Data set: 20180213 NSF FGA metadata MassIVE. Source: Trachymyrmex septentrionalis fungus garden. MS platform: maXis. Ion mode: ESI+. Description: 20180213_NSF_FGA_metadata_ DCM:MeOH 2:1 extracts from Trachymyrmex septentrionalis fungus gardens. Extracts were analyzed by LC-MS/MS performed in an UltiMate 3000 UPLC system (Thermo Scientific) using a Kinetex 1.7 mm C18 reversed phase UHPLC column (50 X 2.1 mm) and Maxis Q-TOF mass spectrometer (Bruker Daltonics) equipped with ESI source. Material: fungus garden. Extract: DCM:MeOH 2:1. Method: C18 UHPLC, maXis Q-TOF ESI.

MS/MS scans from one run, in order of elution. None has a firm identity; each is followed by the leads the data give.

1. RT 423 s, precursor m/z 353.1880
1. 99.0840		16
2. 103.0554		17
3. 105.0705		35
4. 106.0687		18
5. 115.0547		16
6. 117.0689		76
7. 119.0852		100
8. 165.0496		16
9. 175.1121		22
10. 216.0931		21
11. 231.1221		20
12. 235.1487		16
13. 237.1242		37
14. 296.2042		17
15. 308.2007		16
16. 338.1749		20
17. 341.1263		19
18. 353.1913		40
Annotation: Small ions: 119.0852 C9H11+, 115.0547 C9H7+, 105.0705 C8H9+. Candidate ion formulas, none certain: C18H29N2O3S+ 0.15. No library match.

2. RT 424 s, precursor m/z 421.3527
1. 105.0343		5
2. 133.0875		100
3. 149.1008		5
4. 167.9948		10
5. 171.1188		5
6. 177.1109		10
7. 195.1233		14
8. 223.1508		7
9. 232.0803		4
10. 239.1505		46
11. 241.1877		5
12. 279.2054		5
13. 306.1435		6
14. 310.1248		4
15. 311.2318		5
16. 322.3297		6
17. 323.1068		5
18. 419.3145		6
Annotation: Tentative composition C23H49O6+.

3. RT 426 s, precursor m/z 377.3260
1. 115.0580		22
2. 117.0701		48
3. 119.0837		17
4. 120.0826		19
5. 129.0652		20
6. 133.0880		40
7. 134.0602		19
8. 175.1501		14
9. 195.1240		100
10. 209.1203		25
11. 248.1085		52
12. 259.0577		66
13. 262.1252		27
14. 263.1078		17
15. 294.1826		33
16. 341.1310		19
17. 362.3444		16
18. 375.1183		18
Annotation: Small ions: 117.0701 C9H9+. No formula scored well. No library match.

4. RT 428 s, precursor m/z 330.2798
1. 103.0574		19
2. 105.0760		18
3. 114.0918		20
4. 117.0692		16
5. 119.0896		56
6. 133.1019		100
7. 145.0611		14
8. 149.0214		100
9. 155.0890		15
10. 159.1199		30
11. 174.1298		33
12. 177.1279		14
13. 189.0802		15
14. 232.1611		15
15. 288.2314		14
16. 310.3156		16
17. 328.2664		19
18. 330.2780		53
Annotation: Mass differences fit C3H6 to 288.2314. Small ions: 133.1019 C10H13+. No formula scored well. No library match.

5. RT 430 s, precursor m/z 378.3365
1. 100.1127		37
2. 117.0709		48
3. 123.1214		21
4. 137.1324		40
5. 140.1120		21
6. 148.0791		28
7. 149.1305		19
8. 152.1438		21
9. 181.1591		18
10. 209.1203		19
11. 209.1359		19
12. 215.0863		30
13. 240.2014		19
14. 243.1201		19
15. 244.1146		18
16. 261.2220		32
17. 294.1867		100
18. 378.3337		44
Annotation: Small ions: 152.1438 C10H18N+, 137.1324 C10H17+, 117.0709 C9H9+, 100.1127 C6H14N+. No formula scored well. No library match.

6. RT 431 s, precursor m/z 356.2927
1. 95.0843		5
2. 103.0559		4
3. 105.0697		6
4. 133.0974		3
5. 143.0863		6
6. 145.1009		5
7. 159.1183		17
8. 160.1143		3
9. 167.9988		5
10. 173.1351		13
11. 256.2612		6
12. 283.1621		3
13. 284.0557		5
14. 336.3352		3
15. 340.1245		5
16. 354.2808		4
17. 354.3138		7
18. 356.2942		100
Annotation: Small ions: 145.1009 C11H13+, 143.0863 C11H11+, 105.0697 C8H9+. No formula scored well. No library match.

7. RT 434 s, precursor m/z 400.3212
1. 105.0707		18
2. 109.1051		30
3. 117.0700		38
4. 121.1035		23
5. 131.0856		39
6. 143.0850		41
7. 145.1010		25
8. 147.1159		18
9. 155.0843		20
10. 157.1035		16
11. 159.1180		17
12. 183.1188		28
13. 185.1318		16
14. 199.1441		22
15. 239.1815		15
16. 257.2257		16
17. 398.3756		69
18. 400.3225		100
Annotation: The ion is C26H42NO2+.

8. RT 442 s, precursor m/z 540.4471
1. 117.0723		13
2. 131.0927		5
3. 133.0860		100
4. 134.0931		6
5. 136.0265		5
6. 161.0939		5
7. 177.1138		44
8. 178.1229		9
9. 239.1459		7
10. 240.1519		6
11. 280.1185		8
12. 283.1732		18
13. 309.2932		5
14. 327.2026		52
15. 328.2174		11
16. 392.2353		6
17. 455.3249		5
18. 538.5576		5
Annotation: Tentative composition C28H62NO8+. Confidence 0.74.
Peak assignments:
  m/z 178.1229 C11H16NO+
  m/z 283.1732 C12H27O7+
  m/z 327.2026 C14H31O8+

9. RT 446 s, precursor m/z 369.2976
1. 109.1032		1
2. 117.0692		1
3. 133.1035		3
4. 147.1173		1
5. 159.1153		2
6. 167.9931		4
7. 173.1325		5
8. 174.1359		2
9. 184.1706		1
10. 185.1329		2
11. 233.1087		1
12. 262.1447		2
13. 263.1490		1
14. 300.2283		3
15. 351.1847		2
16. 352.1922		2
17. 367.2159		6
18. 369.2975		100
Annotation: Small ions: 147.1173 C11H15+. No formula scored well. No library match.

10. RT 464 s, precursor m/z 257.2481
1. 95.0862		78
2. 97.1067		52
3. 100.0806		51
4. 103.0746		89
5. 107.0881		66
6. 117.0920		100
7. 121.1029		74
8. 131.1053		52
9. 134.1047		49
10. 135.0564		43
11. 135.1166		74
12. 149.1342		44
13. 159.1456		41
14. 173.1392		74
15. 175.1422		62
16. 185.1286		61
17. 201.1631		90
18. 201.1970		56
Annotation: Tentative composition C16H33O2+. Much of the strong signal is not assigned to this ion.

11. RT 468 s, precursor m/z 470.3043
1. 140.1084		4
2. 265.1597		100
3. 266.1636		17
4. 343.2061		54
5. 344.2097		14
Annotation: Tentative composition C32H40NO2+. Confidence 0.54.
Peak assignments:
  m/z 265.1597 C19H21O+
  m/z 343.2061 C25H27O+

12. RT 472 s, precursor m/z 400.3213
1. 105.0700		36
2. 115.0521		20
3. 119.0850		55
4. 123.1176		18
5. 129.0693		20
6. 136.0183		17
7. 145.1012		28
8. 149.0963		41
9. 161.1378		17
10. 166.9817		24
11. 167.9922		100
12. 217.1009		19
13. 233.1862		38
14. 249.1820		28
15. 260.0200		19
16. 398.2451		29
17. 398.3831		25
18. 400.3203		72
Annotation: Small ions: 145.1012 C11H13+, 129.0693 C10H9+, 123.1176 C9H15+, 119.0850 C9H11+, 105.0700 C8H9+. No formula scored well. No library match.

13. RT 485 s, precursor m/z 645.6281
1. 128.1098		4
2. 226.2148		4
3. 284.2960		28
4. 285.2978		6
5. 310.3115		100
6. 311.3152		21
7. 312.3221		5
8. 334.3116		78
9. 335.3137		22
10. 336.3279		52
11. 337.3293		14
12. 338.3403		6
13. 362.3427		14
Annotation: Candidate ion formulas, none certain: C42H81N2O2+ 0.70. Under C42H81N2O2+: fragments: 362.3427 C24H44NO+, 338.3403 C22H44NO+, 336.3279 C22H42NO+, 334.3116 C22H40NO+, 310.3115 C20H40NO+, 284.2960 C18H38NO+, 226.2148 C14H28NO+. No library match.

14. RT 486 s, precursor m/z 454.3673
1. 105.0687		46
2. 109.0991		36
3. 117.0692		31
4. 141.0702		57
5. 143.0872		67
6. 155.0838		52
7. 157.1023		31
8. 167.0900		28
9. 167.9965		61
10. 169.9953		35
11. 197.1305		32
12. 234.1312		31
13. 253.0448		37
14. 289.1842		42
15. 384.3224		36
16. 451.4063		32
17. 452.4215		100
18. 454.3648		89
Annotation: Small ions: 141.0702 C11H9+. No formula scored well. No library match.

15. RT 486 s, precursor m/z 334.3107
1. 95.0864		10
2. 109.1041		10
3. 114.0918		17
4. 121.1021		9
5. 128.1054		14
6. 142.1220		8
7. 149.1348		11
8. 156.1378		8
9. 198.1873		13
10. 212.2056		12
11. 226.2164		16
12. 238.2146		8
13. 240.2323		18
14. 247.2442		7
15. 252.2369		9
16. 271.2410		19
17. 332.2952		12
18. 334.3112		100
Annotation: Tentative composition C22H40NO+. Confidence 0.57.
Peak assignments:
  m/z 95.0864 C7H11+
  m/z 114.0918 C6H12NO+
  m/z 121.1021 C9H13+
  m/z 128.1054 C7H14NO+
  m/z 142.1220 C8H16NO+
  m/z 156.1378 C9H18NO+
  m/z 226.2164 C14H28NO+
  m/z 238.2146 C15H28NO+
  m/z 240.2323 C15H30NO+
  m/z 271.2410 C20H31+
  m/z 334.3112 C22H40NO+ (precursor)
